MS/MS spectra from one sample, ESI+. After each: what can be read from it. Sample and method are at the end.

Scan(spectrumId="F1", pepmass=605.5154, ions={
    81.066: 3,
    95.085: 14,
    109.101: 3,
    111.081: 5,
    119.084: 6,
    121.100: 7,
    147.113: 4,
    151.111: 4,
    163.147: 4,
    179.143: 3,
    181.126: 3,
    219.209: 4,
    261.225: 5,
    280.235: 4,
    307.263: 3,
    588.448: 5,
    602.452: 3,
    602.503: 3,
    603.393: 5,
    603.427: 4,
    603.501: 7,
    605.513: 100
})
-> Ion C38H69O5+, likely [M+H]+ of C38H68O5; structure open. RT 12.3 min.

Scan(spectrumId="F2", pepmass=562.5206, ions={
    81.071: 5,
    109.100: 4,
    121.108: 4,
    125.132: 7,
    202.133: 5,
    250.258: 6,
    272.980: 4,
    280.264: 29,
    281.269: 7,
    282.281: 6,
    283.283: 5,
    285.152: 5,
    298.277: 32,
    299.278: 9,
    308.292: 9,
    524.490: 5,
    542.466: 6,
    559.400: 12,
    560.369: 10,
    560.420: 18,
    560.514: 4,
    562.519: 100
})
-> Ion formula probably C36H68NO3+. RT 12.3 min.

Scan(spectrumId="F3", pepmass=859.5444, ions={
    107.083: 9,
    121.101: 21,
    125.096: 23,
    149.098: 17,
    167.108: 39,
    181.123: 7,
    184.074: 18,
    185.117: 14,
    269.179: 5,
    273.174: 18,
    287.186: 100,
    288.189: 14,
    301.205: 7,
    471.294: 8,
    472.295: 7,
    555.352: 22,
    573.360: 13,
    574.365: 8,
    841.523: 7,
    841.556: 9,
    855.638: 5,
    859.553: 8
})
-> Ion formula probably C45H79O15+. RT 12.3 min.

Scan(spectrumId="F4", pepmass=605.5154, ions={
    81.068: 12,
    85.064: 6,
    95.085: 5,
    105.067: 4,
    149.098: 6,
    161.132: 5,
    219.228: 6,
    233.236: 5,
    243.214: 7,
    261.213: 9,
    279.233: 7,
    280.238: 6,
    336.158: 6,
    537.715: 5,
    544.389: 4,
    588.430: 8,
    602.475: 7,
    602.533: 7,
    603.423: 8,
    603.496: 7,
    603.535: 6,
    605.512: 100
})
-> Ion formula probably C38H69O5+. This scan alone may not settle the call. RT 12.3 min.

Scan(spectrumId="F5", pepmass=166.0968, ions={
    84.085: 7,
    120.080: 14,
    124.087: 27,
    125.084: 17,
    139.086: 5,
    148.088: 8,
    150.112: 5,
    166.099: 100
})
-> Neutral losses: HCN to 139.086. Small ions: 139.086 C7H11N2O+, 124.087 C6H10N3+, 120.080 C8H10N+. Often a marker: 120.080 (phenylalanine immonium); isomers are possible. RT 12.4 min.

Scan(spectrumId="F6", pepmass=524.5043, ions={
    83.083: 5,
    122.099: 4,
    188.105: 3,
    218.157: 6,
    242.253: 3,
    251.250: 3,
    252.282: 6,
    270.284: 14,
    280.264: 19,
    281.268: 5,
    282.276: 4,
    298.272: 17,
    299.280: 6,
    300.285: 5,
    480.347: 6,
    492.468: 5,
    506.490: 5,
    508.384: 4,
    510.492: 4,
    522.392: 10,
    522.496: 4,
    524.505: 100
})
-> Ion formula probably C33H66NO3+. RT 12.4 min.

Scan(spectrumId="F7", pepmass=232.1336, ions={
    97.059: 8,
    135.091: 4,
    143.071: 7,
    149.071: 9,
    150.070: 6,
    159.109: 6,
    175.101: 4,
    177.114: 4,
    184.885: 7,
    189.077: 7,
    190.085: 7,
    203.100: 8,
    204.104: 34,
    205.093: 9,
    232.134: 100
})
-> Ion C14H18NO2+, likely [M+H]+ of C14H17NO2; structure open. RT 12.3 min.

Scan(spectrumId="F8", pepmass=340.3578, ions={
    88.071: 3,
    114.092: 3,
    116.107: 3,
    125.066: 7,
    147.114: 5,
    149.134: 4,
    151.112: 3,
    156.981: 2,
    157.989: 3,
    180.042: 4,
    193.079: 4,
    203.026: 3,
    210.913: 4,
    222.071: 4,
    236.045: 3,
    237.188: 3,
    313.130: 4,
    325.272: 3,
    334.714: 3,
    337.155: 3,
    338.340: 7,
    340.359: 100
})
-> Ion formula probably C22H46NO+. This scan alone may not settle the call. RT 12.4 min.

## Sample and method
Organism or sample type: Mus musculus
Acquired on: maXis
Study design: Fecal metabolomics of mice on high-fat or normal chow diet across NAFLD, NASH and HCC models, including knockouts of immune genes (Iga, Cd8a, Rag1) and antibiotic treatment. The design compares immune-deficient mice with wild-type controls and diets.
Treatment: normal chow diet
Material: feces
Strain: C57Bl/6
Health: no IgA
Method: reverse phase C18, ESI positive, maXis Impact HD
Antibiotics: none
Extract: ethanol-water (9:1)
Genotype: Iga knockout
Time: 6 months
Data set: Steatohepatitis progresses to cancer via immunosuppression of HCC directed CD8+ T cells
